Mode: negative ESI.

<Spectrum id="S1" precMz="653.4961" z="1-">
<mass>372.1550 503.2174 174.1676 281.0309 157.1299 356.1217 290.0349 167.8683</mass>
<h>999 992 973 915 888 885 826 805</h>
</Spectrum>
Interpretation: Best ion formula, uncertain: C38H69O8-. A better scan would help confirm this. Some main peaks are unassigned, so the spectrum may be mixed. Retention time: 5.5 min. CE 35.

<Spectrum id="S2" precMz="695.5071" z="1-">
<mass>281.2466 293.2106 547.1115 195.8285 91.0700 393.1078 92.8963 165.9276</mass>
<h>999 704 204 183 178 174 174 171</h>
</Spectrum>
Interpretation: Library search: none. Tentative formulas, best first: C40H71O9- (42% of fragment height); C47H67O4- (42% of fragment height). Retention time: 5.5 min. CE 35.

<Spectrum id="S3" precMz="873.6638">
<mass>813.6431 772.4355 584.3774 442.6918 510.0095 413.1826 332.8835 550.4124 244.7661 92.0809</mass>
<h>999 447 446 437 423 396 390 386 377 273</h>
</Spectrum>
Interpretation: Best ion formula, uncertain: C48H94N2O9P-. A better scan would help confirm this. Retention time: 5.5 min. CE 35.

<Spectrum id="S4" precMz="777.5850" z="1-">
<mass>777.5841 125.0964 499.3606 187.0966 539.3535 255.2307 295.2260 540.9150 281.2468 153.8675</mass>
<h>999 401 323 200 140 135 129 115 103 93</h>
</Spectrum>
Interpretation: Best ion formula, uncertain: C46H81O9-. A better scan would help confirm this. Retention time: 5.5 min. CE 35.
Peak formulas, by exact mass: 125.0964: C8H13O- | 187.0966: C9H15O4- | 255.2307: C16H31O2- | 281.2468: C18H33O2- | 295.2260: C18H31O3- | 499.3606: C28H51O7- | 539.3535: C30H51O8- | 777.5841: precursor

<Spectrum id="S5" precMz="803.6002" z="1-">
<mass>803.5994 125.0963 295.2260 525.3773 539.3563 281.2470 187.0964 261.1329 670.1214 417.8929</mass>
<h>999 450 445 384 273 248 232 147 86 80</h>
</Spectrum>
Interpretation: Best ion formula, uncertain: C48H83O9-. Retention time: 5.5 min. CE 35.
Peak formulas, by exact mass: 125.0963: C8H13O- | 187.0964: C9H15O4- | 261.1329: C12H21O6- | 281.2470: C18H33O2- | 295.2260: C18H31O3- | 525.3773: C30H53O7- | 539.3563: C30H51O8- | 803.5994: precursor

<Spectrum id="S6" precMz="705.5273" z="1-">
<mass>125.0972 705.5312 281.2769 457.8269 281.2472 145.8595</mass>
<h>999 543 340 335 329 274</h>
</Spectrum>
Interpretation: Best ion formula, uncertain: C42H73O8-. Retention time: 5.5 min. CE 35.
Peak formulas, by exact mass: 125.0972: C8H13O- | 281.2472: C18H33O2- | 705.5312: precursor

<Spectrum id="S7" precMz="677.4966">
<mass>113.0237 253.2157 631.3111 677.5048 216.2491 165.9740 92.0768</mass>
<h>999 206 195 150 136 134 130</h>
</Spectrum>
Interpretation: Best ion formula, uncertain: C40H69O8-. A better scan would help confirm this. Retention time: 5.5 min. CE 35.
Peak formulas, by exact mass: 113.0237: C5H5O3- | 253.2157: C16H29O2- | 677.5048: precursor

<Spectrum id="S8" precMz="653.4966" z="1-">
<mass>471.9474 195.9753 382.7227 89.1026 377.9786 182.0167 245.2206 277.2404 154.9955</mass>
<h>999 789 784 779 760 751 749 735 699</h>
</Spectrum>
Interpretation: Best ion formula, uncertain: C38H69O8-. A better scan would help confirm this. Some main peaks are unassigned, so the spectrum may be mixed. Retention time: 5.5 min. CE 35.

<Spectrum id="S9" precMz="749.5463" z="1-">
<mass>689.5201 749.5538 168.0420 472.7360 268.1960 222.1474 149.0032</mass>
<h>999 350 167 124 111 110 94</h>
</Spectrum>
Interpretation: A weak lead: SM 32:1;O3, C37H75N2O7P, [M+CH3COO]-. A better scan would help confirm this. Retention time: 5.5 min. CE 35.
Peak formulas, by exact mass: 168.0420: C4H11NO4P- | 222.1474: C13H20NO2- | 689.5201: C37H74N2O7P-

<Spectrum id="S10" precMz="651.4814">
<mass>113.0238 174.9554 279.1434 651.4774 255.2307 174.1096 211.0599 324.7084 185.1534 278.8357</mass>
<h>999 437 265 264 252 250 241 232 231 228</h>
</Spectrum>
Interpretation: Best ion formula, uncertain: C38H67O8-. A better scan would help confirm this. Retention time: 5.5 min. CE 35.
Peak formulas, by exact mass: 113.0238: C5H5O3- | 185.1534: C11H21O2- | 211.0599: C10H11O5- | 255.2307: C16H31O2- | 279.1434: C12H23O7- | 651.4774: precursor

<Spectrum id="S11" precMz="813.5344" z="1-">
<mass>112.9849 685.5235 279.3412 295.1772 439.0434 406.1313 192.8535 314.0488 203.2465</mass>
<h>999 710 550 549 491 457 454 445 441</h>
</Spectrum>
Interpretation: Composition C41H79N2NaO10P-; not identified further. Another ion of the same compound would help confirm this. Retention time: 5.5 min. CE 35.

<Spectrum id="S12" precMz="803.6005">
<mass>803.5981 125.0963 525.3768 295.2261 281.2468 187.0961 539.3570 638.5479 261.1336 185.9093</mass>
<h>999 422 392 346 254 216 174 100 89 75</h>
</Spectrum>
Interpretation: Best ion formula, uncertain: C48H83O9-. Retention time: 5.5 min. CE 35.
Peak formulas, by exact mass: 125.0963: C8H13O- | 187.0961: C9H15O4- | 261.1336: C12H21O6- | 281.2468: C18H33O2- | 295.2261: C18H31O3- | 525.3768: C30H53O7- | 539.3570: C30H51O8- | 803.5981: precursor

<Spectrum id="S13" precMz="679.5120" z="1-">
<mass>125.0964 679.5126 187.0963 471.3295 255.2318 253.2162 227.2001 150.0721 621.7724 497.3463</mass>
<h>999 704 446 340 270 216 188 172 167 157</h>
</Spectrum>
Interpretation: Best ion formula, uncertain: C40H71O8-. Retention time: 5.6 min. CE 35.
Peak formulas, by exact mass: 125.0964: C8H13O- | 187.0963: C9H15O4- | 227.2001: C14H27O2- | 253.2162: C16H29O2- | 255.2318: C16H31O2- | 471.3295: C26H47O7- | 497.3463: C28H49O7- | 679.5126: precursor

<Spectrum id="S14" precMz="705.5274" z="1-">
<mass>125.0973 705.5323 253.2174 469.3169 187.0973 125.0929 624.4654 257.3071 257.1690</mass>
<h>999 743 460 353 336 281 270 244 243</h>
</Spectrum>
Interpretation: Best ion formula, uncertain: C42H73O8-. Retention time: 5.6 min. CE 35.
Peak formulas, by exact mass: 125.0973: C8H13O- | 187.0973: C9H15O4- | 253.2174: C16H29O2- | 469.3169: C26H45O7- | 705.5323: precursor

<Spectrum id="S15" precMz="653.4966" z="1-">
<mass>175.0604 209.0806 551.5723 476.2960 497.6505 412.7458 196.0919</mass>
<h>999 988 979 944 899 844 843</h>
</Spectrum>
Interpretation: Best ion formula, uncertain: C38H69O8-. A better scan would help confirm this. Some main peaks are unassigned, so the spectrum may be mixed. Retention time: 5.6 min. CE 35.

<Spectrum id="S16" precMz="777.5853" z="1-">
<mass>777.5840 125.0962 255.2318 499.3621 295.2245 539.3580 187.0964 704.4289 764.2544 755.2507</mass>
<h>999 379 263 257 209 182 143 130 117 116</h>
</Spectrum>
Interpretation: Composition C46H81O9-; not identified further. A better scan would help confirm this. Retention time: 5.6 min. CE 35.
Peak formulas, by exact mass: 125.0962: C8H13O- | 187.0964: C9H15O4- | 255.2318: C16H31O2- | 295.2245: C18H31O3- | 499.3621: C28H51O7- | 539.3580: C30H51O8- | 777.5840: precursor

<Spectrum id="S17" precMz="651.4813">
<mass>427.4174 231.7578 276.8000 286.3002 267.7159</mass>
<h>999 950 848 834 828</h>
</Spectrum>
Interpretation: Best ion formula, uncertain: C38H67O8-. A better scan would help confirm this. Some main peaks are unassigned, so the spectrum may be mixed. Retention time: 5.6 min. CE 35.

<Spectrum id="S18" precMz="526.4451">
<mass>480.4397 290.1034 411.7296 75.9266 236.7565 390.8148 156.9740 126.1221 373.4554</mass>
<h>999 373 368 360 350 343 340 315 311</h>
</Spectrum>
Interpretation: Best ion formula, uncertain: C31H60NO5-. Some main peaks are unassigned, so the spectrum may be mixed. Retention time: 5.6 min. CE 35.

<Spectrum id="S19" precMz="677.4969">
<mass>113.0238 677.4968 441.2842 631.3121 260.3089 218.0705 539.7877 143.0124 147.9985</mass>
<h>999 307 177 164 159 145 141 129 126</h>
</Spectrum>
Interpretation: Best ion formula, uncertain: C40H69O8-. A better scan would help confirm this. Retention time: 5.6 min. CE 35.
Peak formulas, by exact mass: 113.0238: C5H5O3- | 441.2842: C24H41O7- | 677.4968: precursor

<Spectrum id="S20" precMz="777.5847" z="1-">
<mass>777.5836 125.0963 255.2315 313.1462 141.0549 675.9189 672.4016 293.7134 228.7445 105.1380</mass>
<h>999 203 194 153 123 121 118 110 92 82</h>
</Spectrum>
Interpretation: Composition C46H81O9-; not identified further. A better scan would help confirm this. Retention time: 5.6 min. CE 35.

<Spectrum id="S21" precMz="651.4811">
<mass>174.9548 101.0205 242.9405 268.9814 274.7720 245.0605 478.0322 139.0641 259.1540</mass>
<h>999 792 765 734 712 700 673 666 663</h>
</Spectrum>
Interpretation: Best ion formula, uncertain: C38H67O8-. A better scan would help confirm this. Some main peaks are unassigned, so the spectrum may be mixed. Retention time: 5.6 min. CE 35.

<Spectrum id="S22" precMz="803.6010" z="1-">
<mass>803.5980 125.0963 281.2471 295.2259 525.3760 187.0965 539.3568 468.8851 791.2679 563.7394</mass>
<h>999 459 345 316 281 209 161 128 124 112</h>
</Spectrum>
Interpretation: Best ion formula, uncertain: C48H83O9-. Retention time: 5.6 min. CE 35.
Peak formulas, by exact mass: 125.0963: C8H13O- | 187.0965: C9H15O4- | 281.2471: C18H33O2- | 295.2259: C18H31O3- | 525.3760: C30H53O7- | 539.3568: C30H51O8- | 803.5980: precursor

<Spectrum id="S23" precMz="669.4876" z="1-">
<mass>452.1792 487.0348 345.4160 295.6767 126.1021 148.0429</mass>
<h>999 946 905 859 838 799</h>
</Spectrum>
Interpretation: Best ion formula, uncertain: C38H69O9-. Another ion of the same compound would help confirm this. Some main peaks are unassigned, so the spectrum may be mixed. Retention time: 5.7 min. CE 35.

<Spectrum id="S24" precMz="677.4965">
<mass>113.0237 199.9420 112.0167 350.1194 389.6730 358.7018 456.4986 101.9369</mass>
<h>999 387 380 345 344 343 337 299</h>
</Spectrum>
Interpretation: Best ion formula, uncertain: C40H69O8-. A better scan would help confirm this. Retention time: 5.7 min. CE 35.

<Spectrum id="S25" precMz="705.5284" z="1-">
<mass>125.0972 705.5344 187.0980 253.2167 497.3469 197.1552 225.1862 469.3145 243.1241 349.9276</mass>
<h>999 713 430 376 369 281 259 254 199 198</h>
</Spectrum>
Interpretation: Best ion formula, uncertain: C42H73O8-. Retention time: 5.7 min. CE 35.
Peak formulas, by exact mass: 125.0972: C8H13O- | 187.0980: C9H15O4- | 197.1552: C12H21O2- | 225.1862: C14H25O2- | 243.1241: C12H19O5- | 253.2167: C16H29O2- | 469.3145: C26H45O7- | 497.3469: C28H49O7- | 705.5344: precursor

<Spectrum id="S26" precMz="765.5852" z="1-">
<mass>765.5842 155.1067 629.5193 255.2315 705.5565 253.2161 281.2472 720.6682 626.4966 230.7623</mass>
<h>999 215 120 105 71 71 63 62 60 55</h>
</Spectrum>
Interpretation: Best ion formula, uncertain: C45H81O9-. A better scan would help confirm this. Retention time: 5.7 min. CE 35.

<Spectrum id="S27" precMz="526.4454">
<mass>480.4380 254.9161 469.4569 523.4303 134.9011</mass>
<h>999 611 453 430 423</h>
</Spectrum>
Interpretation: Best ion formula, uncertain: C31H60NO5-. Some main peaks are unassigned, so the spectrum may be mixed. Retention time: 5.7 min. CE 35.

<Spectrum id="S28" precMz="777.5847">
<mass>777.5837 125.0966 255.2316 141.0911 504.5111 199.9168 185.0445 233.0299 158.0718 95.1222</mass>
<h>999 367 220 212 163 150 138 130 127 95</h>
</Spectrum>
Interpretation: Best ion formula, uncertain: C46H81O9-. Retention time: 5.7 min. CE 35.
Peak formulas, by exact mass: 125.0966: C8H13O- | 141.0911: C8H13O2- | 185.0445: C8H9O5- | 233.0299: C8H9O8- | 255.2316: C16H31O2- | 777.5837: precursor

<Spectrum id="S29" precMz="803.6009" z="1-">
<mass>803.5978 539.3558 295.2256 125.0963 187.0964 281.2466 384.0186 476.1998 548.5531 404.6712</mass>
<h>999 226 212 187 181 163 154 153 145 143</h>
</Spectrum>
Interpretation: Composition C48H83O9-; not identified further. A better scan would help confirm this. Retention time: 5.7 min. CE 35.

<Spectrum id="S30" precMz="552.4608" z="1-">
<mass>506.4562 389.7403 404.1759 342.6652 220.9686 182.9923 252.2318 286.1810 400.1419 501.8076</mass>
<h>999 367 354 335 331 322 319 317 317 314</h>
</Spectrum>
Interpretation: Best ion formula, uncertain: C33H62NO5-. Some main peaks are unassigned, so the spectrum may be mixed. Retention time: 5.7 min. CE 35.

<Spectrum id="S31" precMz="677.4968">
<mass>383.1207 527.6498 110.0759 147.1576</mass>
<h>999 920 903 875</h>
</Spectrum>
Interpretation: Best ion formula, uncertain: C40H69O8-. A better scan would help confirm this. Some main peaks are unassigned, so the spectrum may be mixed. Retention time: 5.7 min. CE 35.

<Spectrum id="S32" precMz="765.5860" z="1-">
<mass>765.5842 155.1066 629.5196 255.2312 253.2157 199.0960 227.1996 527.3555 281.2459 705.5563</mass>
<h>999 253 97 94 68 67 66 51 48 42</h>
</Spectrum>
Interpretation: Best ion formula, uncertain: C45H81O9-. Retention time: 5.7 min. CE 35.
Peak formulas, by exact mass: 155.1066: C9H15O2- | 199.0960: C10H15O4- | 227.1996: C14H27O2- | 253.2157: C16H29O2- | 255.2312: C16H31O2- | 281.2459: C18H33O2- | 527.3555: C29H51O8- | 765.5842: precursor

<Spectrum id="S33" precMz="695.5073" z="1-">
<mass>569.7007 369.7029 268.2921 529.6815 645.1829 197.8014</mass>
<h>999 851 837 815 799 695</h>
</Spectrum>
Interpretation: Likely inorganic or metal-containing ion. Retention time: 5.7 min. CE 35.

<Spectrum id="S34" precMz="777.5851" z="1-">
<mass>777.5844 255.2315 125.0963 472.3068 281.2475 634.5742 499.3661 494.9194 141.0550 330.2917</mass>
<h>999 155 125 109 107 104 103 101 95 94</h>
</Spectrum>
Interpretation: Composition C46H81O9-; not identified further. A better scan would help confirm this. Retention time: 5.8 min. CE 35.
Peak formulas, by exact mass: 125.0963: C8H13O- | 141.0550: C7H9O3- | 255.2315: C16H31O2- | 281.2475: C18H33O2- | 499.3661: C28H51O7- | 777.5844: precursor

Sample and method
Source: Homo sapiens
Acquired on: Obitrap ID-X Tribrid
Study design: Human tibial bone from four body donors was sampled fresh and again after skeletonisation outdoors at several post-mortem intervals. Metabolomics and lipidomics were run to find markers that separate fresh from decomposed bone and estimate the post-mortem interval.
Material: tibial bone
Time: 2-10 days (fresh, pre-placement)
Decomposition stage: Fresh
Clinical group: deceased body donor
Method: HILIC, negative ESI, metabolomics
Title: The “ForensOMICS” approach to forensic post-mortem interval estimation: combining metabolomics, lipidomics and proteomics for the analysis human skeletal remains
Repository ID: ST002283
